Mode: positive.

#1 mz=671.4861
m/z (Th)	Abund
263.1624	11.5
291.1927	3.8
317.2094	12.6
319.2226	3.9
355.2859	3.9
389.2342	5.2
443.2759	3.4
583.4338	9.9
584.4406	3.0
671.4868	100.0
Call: No formula scored well. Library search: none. RT 671 s.

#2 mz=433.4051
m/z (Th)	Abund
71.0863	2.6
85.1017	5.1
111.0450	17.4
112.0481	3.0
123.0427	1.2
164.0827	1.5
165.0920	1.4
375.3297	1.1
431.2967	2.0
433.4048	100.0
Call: Tentatively 5-Tricosyl-1,3-benzenediol, CCCCCCCCCCCCCCCCCCCCCCCc1cc(O)cc(O)c1 or a related isomer (C29H52O2, [M+H]+). Likely class: Phenols. RT 670 s.
Chance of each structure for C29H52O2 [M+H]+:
  61% 5-Tricosyl-1,3-benzenediol, CCCCCCCCCCCCCCCCCCCCCCCc1cc(O)cc(O)c1
  9% 4-tricosylbenzene-1,3-diol, CCCCCCCCCCCCCCCCCCCCCCCc1ccc(O)cc1O
  30% something else
Fragment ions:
  71.0863: C5H11+
  85.1017: C6H13+
  111.0450: C6H7O2+
  165.0920: C10H13O2+
  433.4048: precursor

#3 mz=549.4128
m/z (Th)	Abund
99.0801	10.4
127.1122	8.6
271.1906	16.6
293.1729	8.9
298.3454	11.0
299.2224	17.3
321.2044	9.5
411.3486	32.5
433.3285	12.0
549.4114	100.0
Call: Best ion formula, uncertain: C31H58NaO6+. RT 681 s.
Fragment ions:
  99.0801: C6H11O+
  127.1122: C8H15O+
  271.1906: C15H27O4+
  293.1729: C15H26NaO4+
  299.2224: C17H31O4+
  321.2044: C17H30NaO4+
  411.3486: C25H47O4+
  433.3285: C25H46NaO4+
  549.4114: precursor

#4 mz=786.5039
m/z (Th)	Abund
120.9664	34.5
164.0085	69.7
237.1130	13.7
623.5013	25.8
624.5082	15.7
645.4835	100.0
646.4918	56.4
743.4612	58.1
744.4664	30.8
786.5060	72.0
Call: Composition C43H74NNaO8P+; not identified further. RT 680 s.

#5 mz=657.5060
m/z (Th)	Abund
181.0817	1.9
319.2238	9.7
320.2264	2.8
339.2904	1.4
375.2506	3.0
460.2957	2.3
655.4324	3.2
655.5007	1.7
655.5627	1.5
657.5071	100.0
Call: C39H70NaO6+; most likely C39H70O6 as [M+Na]+. No structure assigned. RT 674 s.

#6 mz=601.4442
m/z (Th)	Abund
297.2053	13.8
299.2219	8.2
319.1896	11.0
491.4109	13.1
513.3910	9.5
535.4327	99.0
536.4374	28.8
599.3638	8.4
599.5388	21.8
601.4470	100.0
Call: Best ion formula, uncertain: C35H62NaO6+. RT 692 s.
Fragment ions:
  299.2219: C17H31O4+
  319.1896: C17H28NaO4+
  491.4109: C31H55O4+
  513.3910: C31H54NaO4+ loss of C4H8O2
  535.4327: C31H60NaO5+ loss of C4H2O
  601.4470: precursor

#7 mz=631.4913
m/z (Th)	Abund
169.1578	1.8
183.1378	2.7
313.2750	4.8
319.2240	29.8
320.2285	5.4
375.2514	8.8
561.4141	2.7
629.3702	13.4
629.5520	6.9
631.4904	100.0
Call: C37H68NaO6+; most likely C37H68O6 as [M+Na]+. No structure assigned. RT 673 s.
Fragment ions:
  183.1378: C11H19O2+
  313.2750: C19H37O3+
  319.2240: C18H32NaO3+
  375.2514: C21H36NaO4+
  561.4141: C32H58NaO6+ loss of C5H10
  631.4904: precursor

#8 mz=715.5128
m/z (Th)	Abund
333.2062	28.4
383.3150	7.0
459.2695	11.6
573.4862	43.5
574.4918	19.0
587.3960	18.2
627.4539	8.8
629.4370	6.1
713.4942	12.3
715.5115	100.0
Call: No formula scored well. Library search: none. RT 667 s.

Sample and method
Source given for the study: food metagenome
Mass spectrometer: maXis
Preparation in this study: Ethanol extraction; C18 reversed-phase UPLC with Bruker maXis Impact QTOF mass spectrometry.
Run details: extract: ethanol; method: C18 RP-UPLC, Bruker maXis Impact QTOF; material: food
Title: ONR - Human Diet - QTOF
MassIVE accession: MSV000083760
